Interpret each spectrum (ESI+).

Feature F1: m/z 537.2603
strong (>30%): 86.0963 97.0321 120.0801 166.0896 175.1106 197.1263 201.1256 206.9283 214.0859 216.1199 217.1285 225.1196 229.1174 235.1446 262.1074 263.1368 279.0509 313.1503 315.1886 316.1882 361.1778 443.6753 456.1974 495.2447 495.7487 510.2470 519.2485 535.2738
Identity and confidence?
Mass differences fit H2O to 519.2485, HCN to 510.2470. Fragments with one fitting formula: 120.0801 C8H10N+, 86.0963 C5H12N+. Candidate ion formulas, none certain: C28H38N2NaO7+ (score 0.09, explains 82%). RT 3.0 min.

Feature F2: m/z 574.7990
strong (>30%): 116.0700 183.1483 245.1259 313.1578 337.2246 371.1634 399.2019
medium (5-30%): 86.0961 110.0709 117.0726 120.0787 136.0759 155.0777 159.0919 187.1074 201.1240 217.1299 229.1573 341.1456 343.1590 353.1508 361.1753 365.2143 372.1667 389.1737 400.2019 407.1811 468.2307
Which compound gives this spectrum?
Fragments with one fitting formula: 159.0919 C10H11N2+, 136.0759 C8H10NO+, 116.0700 C5H10NO2+, 110.0709 C5H8N3+, 86.0961 C5H12N+. RT 3.0 min.

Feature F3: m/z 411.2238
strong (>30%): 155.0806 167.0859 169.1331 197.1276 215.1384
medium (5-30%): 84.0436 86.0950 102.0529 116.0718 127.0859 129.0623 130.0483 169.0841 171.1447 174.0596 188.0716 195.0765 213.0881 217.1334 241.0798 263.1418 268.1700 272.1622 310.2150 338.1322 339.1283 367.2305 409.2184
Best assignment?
Best ion formula, uncertain: C19H31N4O6+. This scan alone may not settle the call. RT 2.9 min.
Peak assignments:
  84.0436: C4H6NO+
  127.0859: C6H11N2O+
  155.0806: C7H11N2O2+
  167.0859: C13H11+
  169.0841: C7H11N3O2+•
  169.1331: C9H17N2O+
  188.0716: C11H10NO2+
  195.0765: C9H11N2O3+
  197.1276: C10H17N2O2+
  213.0881: C9H13N2O4+
  215.1384: C10H19N2O3+
  217.1334: C13H17N2O+
  263.1418: C17H17N3+•
  268.1700: C18H22NO+
  339.1283: C14H19N4O6+ (C5H12 lost)

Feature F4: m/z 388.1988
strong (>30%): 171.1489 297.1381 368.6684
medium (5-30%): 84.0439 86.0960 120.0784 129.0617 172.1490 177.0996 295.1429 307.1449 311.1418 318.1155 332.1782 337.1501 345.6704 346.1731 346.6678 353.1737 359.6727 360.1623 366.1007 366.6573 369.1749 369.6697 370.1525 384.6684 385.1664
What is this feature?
Fragments with one fitting formula: 86.0960 C5H12N+, 84.0439 C4H6NO+. RT 3.1 min.

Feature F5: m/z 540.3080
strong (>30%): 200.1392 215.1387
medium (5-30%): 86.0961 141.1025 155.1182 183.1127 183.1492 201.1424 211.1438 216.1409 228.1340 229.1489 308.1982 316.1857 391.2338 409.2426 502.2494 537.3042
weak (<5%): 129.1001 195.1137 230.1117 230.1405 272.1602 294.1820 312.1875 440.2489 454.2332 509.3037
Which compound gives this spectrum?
Fragments with one fitting formula: 155.1182 C8H15N2O+, 141.1025 C7H13N2O+, 86.0961 C5H12N+. RT 2.6 min.

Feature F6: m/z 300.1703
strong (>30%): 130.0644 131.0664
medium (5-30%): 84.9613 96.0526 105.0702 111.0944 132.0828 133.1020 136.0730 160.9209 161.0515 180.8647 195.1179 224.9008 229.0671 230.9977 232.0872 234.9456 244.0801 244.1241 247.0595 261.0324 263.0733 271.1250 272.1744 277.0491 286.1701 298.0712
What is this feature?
Ion C17H22N3O2+, likely [M+H]+ of C17H21N3O2; structure open. RT 3.2 min.
Peak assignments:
  105.0702: C8H9+
  130.0644: C9H8N+
  133.1020: C10H13+
  195.1179: C15H15+
  272.1744: C16H22N3O+ (CO lost)

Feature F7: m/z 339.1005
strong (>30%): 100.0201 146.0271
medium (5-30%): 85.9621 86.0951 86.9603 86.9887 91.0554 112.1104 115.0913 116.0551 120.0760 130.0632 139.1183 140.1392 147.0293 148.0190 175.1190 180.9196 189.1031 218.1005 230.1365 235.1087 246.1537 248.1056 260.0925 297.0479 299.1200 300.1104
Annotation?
Ion C15H19N2O5S+, likely [M+H]+ of C15H18N2O5S; structure open. This scan alone may not settle the call. RT 2.9 min.
Peak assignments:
  146.0271: C5H8NO2S+
  189.1031: C11H13N2O+
  218.1005: C13H16NS+
  235.1087: C12H15N2O3+
  260.0925: C14H14NO4+ (CH5NOS lost)

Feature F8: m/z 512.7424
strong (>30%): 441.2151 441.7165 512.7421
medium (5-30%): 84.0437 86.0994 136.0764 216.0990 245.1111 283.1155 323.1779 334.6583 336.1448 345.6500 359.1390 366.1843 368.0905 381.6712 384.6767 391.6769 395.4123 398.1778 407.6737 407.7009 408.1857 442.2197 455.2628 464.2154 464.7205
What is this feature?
Fragments with one fitting formula: 136.0764 C8H10NO+, 84.0437 C4H6NO+. RT 3.2 min.

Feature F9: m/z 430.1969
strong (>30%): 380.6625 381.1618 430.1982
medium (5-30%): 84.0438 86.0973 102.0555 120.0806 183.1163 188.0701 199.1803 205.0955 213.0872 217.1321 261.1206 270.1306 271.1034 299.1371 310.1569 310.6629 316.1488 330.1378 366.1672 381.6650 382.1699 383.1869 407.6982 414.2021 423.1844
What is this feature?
Fragments with one fitting formula: 120.0806 C8H10N+, 102.0555 C4H8NO2+, 86.0973 C5H12N+, 84.0438 C4H6NO+. RT 2.9 min.

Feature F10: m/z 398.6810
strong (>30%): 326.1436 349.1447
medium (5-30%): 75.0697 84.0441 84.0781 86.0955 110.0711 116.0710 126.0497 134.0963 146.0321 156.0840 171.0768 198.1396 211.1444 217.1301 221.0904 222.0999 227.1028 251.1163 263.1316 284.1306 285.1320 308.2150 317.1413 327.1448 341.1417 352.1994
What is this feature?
Fragments with one fitting formula: 134.0963 C9H12N+, 116.0710 C5H10NO2+, 110.0711 C5H8N3+, 86.0955 C5H12N+, 84.0441 C4H6NO+. RT 2.8 min.

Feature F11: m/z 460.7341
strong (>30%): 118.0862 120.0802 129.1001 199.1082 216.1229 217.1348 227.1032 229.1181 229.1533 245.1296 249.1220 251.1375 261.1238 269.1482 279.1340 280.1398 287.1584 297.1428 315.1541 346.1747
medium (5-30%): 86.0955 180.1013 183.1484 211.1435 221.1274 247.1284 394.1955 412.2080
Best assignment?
Fragments with one fitting formula: 120.0802 C8H10N+, 118.0862 C5H12NO2+, 86.0955 C5H12N+. RT 2.7 min.

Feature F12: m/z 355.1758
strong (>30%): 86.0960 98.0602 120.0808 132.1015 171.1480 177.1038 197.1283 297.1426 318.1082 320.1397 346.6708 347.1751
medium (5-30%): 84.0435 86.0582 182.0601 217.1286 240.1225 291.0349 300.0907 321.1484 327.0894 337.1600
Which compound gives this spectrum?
Best ion formula, uncertain: C19H23N4O3+. This scan alone may not settle the call. RT 2.9 min.

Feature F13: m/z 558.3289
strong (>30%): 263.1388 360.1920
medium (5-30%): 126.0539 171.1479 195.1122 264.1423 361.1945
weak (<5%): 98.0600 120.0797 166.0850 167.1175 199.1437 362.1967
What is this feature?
Likely CC(C)C(N)C(=O)NC(C(=O)N1CCCC1C(=O)N1CCCC1C(=O)NC(Cc1ccccc1)C(=O)O)C(C)C or a close isomer (C29H43N5O6, [M+H]+). Class: Polypeptides. RT 2.7 min.
Peak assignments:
  98.0600: C5H8NO+
  195.1122: C10H15N2O2+
  199.1437: C10H19N2O2+
  263.1388: C14H19N2O3+
  360.1920: C19H26N3O4+
Candidates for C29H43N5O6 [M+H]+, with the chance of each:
  CC(C)C(N)C(=O)NC(C(=O)N1CCCC1C(=O)N1CCCC1C(=O)NC(Cc1ccccc1)C(=O)O)C(C)C: 78%
  other: 22%

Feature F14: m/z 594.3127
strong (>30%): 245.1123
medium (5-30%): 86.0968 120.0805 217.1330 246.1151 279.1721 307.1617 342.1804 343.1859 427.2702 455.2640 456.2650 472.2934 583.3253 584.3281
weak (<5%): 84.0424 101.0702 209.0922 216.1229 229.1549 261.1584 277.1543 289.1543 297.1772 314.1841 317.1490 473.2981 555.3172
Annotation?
Fragments with one fitting formula: 120.0805 C8H10N+, 86.0968 C5H12N+. RT 2.8 min.

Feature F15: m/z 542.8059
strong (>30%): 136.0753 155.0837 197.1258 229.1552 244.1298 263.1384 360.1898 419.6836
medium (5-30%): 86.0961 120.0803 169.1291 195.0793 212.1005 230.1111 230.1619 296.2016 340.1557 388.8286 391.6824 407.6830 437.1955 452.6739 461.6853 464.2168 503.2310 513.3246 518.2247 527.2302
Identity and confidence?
Fragments with one fitting formula: 120.0803 C8H10N+, 86.0961 C5H12N+. RT 3.0 min.

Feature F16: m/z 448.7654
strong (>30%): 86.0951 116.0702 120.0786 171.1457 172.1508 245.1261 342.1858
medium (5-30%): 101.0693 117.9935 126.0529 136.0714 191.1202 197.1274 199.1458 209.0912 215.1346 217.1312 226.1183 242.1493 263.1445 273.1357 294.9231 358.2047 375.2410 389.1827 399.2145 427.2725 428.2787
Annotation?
Fragments with one fitting formula: 116.0702 C5H10NO2+. RT 3.0 min.

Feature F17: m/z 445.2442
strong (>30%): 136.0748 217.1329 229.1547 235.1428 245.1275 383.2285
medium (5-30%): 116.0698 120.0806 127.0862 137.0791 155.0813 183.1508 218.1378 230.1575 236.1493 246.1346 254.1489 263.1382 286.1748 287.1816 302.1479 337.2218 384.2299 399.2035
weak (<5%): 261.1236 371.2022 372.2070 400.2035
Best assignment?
Mass differences fit C2H6O to 399.2035. Fragments with one fitting formula: 120.0806 C8H10N+, 116.0698 C5H10NO2+. Candidate ion formulas, none certain: C23H33N4O5+ (score 0.19, explains 88%). RT 3.1 min.

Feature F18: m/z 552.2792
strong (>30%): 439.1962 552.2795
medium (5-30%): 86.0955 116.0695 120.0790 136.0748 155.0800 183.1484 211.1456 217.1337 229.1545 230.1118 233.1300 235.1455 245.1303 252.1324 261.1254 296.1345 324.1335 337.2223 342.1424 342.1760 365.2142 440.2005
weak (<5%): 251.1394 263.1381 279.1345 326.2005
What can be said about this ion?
Tentatively CCC(C)C(NC(=O)C1CCCN1C(=O)C(Cc1ccccc1)NC(=O)C1CCCN1C(=O)CN)C(=O)O or a related isomer (C27H39N5O6, [M+Na]+). RT 2.9 min.
Peak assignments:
  86.0955: C5H12N+
  120.0790: C6H11NNa+
  136.0748: C8H10NO+
  183.1484: C10H19N2O+
  217.1337: C13H17N2O+
  229.1545: C11H21N2O3+
  230.1118: C7H17N3NaO4+
  252.1324: C10H19N3NaO3+
  261.1254: C17H18NaO+
  365.2142: C16H30N4NaO4+
  552.2795: precursor
Candidates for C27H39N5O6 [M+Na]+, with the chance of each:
  CCC(C)C(NC(=O)C1CCCN1C(=O)C(Cc1ccccc1)NC(=O)C1CCCN1C(=O)CN)C(=O)O: 11%
  CC(C)CC(NC(=O)C1CCCN1C(=O)C(Cc1ccccc1)NC(=O)C1CCCN1C(=O)CN)C(=O)O: 5%
  other: 84%

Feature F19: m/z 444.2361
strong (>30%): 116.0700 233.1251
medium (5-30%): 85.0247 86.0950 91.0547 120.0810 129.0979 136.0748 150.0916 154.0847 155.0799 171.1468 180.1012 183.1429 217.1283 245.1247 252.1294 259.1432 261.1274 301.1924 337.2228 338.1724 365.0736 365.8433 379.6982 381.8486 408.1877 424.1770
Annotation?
Fragments with one fitting formula: 150.0916 C9H12NO+, 120.0810 C8H10N+, 116.0700 C5H10NO2+, 91.0547 C7H7+. RT 3.0 min.

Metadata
Organism: Cutibacterium acnes
Instrument: maXis
Sample metadata: material: bacterial culture; time: 72 h anaerobic incubation; strain: Propionibacterium acnes HL045PA1; medium: reinforced clostridial medium with bile salts; extract: methanol; method: polar C18 reverse phase, positive ESI, maXis Q-ToF
Study: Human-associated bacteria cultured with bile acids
